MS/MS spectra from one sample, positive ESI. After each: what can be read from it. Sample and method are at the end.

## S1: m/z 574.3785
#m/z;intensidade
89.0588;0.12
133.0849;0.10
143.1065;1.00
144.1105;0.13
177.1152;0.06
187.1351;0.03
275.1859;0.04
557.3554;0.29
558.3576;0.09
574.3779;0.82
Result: Tentatively CCCCCC(=O)OCCOCCOCCOCCOCCOCCOCCOCCOCCOCCO (C26H52O12, [M+NH4]+). Class: Fatty Acyls. Observed at 4.4 min.
Chance of each structure for C26H52O12 [M+NH4]+: CCCCCC(=O)OCCOCCOCCOCCOCCOCCOCCOCCOCCOCCO 69%; CCC(C)(C)C(=O)OCCOCCOCCOCCOCCOCCOCCOCCOCCOCCO 4%; none of these 27%
Assigned peaks: m/z 89.0588 C4H9O2+; m/z 133.0849 C6H13O3+; m/z 143.1065 C8H15O2+; m/z 557.3554 C26H53O12+ (loss of NH3); m/z 574.3779 precursor

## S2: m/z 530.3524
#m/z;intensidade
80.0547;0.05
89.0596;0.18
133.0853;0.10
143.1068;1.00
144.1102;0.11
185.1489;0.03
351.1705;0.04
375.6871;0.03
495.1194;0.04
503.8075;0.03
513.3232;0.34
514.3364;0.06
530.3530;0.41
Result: Tentatively CCCCCC(=O)OCCOCCOCCOCCOCCOCCOCCOCCOCCO (C24H48O11, [M+NH4]+). Class: Fatty Acyls. Observed at 4.4 min.
Chance of each structure for C24H48O11 [M+NH4]+: CCCCCC(=O)OCCOCCOCCOCCOCCOCCOCCOCCOCCO 69%; none of these 31%
Assigned peaks: m/z 89.0596 C4H9O2+; m/z 133.0853 C6H13O3+; m/z 143.1068 C8H15O2+; m/z 513.3232 C24H49O11+ (loss of NH3); m/z 530.3530 precursor

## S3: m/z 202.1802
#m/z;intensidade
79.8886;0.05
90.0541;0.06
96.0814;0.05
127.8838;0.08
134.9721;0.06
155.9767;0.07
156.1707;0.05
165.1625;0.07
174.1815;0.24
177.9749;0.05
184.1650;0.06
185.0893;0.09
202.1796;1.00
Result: C11H24NO2+; most likely C11H23NO2 as [M+H]+. No structure assigned. Observed at 4.4 min.

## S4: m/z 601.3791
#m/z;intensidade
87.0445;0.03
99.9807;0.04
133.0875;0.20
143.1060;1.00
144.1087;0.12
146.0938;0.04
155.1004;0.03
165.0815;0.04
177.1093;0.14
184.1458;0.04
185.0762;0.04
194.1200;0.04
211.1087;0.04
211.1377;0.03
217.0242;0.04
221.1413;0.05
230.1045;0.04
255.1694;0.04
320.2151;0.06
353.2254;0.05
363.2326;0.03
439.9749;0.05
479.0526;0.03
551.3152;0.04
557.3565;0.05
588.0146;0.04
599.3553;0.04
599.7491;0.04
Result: Tentative composition C28H57O13+. A better scan would help confirm this. Observed at 4.4 min.
Assigned peaks: m/z 143.1060 C8H15O2+

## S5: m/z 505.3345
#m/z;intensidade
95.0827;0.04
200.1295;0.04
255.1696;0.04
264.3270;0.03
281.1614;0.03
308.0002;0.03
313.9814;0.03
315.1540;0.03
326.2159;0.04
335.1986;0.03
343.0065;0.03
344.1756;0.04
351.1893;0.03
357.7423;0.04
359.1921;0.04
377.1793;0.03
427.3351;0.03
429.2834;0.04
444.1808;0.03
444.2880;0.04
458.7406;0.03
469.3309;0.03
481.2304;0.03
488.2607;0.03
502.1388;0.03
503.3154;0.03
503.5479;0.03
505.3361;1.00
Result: Tentative composition C26H49O9+. A better scan would help confirm this. Observed at 4.5 min.

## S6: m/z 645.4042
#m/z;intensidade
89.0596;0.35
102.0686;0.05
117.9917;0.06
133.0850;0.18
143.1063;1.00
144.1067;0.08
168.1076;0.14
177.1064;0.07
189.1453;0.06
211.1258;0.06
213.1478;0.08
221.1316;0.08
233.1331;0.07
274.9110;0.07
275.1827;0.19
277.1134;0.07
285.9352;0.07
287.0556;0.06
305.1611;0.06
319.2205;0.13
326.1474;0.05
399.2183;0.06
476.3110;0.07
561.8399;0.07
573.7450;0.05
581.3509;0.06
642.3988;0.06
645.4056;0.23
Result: Tentative composition C30H61O14+. Observed at 4.5 min.
Chance of each structure for C30H60O14 [M+H]+: CCCCCC(=O)OCCOCCOCCOCCOCCOCCOCCOCCOCCOCCOCCOCCO 14%; none of these 86%
Assigned peaks: m/z 89.0596 C4H9O2+; m/z 133.0850 C6H13O3+; m/z 143.1063 C8H15O2+; m/z 213.1478 C12H21O3+; m/z 221.1316 C17H17+; m/z 233.1331 C18H17+; m/z 581.3509 C28H53O12+ (loss of C2H8O2); m/z 645.4056 precursor

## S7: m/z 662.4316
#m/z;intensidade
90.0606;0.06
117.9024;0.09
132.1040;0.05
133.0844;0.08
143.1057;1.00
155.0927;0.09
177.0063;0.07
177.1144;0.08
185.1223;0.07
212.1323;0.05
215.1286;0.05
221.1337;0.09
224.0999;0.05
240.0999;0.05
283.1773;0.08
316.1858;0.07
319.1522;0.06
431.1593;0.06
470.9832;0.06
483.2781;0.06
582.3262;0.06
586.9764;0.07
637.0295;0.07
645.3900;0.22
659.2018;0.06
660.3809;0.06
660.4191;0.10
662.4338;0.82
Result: Ion formula C30H64NO14+; adduct and structure open. A better scan would help confirm this. Observed at 4.5 min.
Assigned peaks: m/z 143.1057 C8H15O2+; m/z 215.1286 C11H19O4+; m/z 240.0999 C15H14NO2+; m/z 319.1522 C18H23O5+; m/z 662.4338 precursor

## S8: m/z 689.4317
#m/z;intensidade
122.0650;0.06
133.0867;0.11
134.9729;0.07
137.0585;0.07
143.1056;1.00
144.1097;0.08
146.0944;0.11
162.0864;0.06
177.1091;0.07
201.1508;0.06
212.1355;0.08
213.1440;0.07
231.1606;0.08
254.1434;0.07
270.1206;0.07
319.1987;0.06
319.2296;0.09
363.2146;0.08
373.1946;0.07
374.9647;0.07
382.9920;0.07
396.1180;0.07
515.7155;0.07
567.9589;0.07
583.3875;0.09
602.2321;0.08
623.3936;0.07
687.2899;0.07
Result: Tentative composition C32H65O15+. This ion alone may not settle the call. Observed at 4.5 min.
Assigned peaks: m/z 137.0585 C8H9O2+; m/z 143.1056 C8H15O2+; m/z 363.2146 C21H31O5+

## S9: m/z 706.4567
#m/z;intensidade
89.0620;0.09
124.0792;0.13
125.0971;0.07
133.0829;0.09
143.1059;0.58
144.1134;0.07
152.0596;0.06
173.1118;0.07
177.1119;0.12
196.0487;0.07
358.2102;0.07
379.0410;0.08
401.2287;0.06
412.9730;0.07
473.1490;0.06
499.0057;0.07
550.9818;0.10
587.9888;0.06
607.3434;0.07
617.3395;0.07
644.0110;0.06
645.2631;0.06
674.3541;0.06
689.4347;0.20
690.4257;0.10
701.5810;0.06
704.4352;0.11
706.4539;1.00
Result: Tentative composition C32H68NO15+. A better scan would help confirm this. Observed at 4.5 min.

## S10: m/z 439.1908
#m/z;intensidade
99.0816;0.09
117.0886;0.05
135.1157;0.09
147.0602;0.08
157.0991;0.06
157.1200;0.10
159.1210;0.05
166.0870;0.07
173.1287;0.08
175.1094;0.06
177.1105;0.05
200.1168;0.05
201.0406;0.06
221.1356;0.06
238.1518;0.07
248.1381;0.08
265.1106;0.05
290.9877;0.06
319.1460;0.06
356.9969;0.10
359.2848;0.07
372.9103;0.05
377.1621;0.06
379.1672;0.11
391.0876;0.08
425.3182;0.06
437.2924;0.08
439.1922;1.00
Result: Tentative composition C20H32NaO9+. A better scan would help confirm this. Observed at 4.6 min.

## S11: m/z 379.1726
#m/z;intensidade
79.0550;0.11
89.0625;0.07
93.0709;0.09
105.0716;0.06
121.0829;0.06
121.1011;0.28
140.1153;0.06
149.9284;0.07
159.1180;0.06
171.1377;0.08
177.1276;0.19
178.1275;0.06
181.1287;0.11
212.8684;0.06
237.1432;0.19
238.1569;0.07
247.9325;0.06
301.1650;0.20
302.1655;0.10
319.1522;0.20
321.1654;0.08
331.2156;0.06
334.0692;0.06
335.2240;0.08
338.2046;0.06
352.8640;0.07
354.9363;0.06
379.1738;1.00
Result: Ion formula C20H27O7+; adduct and structure open. A better scan would help confirm this. Observed at 4.7 min.

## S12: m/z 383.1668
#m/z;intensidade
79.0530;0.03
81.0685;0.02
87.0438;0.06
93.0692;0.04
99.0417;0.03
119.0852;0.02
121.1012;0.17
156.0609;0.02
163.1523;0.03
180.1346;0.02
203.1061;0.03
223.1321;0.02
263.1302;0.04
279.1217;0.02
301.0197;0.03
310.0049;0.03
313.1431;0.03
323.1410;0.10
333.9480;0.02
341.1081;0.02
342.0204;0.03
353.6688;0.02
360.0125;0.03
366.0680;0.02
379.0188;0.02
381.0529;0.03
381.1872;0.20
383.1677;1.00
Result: Tentative composition C17H28NaO8+. A better scan would help confirm this. Observed at 4.7 min.

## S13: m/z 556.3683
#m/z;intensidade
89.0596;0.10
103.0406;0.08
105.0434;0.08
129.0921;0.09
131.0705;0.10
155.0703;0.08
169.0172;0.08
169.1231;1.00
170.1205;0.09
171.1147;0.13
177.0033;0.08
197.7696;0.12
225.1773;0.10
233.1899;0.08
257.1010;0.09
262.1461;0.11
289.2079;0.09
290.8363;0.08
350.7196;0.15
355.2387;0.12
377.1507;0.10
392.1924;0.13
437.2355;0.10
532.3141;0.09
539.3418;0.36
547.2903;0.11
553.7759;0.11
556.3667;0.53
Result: Tentative composition C26H54NO11+. The call may need more than this one scan. Observed at 4.7 min.

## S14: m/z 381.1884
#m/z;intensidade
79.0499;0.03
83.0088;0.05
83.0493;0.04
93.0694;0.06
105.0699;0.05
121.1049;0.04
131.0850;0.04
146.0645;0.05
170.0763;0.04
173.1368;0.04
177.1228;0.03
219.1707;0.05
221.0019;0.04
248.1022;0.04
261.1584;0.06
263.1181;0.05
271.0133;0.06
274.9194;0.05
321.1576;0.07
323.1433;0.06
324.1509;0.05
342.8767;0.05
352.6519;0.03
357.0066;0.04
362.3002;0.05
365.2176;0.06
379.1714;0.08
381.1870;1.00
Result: Tentative composition C18H30NaO7+. A better scan would help confirm this. Observed at 4.7 min.

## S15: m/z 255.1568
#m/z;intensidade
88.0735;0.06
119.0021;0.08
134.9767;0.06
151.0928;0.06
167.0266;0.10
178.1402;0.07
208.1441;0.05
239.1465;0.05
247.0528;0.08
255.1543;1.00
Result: Tentative composition C12H24NaO4+. A better scan would help confirm this. Observed at 4.8 min.

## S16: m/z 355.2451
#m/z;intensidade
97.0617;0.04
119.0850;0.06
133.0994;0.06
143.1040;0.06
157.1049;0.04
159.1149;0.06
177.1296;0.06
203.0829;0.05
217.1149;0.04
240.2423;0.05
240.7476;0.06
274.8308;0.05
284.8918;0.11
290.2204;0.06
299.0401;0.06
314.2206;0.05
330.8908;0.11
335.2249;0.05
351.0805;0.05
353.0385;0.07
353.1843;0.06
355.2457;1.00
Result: Tentative composition C18H36NaO5+. This ion alone may not settle the call. Observed at 4.8 min.

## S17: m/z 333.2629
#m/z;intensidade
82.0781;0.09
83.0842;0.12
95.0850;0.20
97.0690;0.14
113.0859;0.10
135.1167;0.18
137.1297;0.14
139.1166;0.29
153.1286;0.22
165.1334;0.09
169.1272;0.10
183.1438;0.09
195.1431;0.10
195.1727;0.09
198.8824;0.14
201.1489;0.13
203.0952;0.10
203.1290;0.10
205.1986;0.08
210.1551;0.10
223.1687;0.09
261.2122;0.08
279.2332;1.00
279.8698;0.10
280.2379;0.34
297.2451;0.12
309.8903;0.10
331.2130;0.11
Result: Tentative composition C18H37O5+. A better scan would help confirm this. Observed at 4.8 min.

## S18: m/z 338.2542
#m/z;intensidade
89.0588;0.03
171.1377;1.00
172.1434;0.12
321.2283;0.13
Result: Tentatively 2-[2-[2-(2-hydroxyethoxy)ethoxy]ethoxy]ethyl octanoate, CCCCCCCC(=O)OCCOCCOCCOCCO (C16H32O6, [M+NH4]+). Class: Fatty Acyls. Observed at 4.9 min.
Chance of each structure for C16H32O6 [M+NH4]+: 2-[2-[2-(2-hydroxyethoxy)ethoxy]ethoxy]ethyl octanoate, CCCCCCCC(=O)OCCOCCOCCOCCO 70%; CCCCC(CC)C(=O)OCCOCCOCCOCCO 4%; none of these 26%
Assigned peaks: m/z 171.1377 C10H19O2+ (loss of C6H17NO4); m/z 321.2283 C16H33O6+ (loss of NH3)

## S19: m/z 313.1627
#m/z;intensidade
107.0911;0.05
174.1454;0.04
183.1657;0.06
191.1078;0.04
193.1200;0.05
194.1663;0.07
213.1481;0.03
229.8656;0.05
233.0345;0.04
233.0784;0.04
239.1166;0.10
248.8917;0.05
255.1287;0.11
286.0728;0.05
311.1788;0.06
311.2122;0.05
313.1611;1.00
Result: Tentative composition C14H26NaO6+. A better scan would help confirm this. Observed at 4.9 min.

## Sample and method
Sample origin: Homo sapiens
Mass spectrometer: maXis
Study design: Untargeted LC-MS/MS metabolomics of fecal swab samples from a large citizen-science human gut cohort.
Material: feces
Extract: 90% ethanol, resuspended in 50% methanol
Clinical group: healthy
Title: AmericanGut3K dataset
Accession: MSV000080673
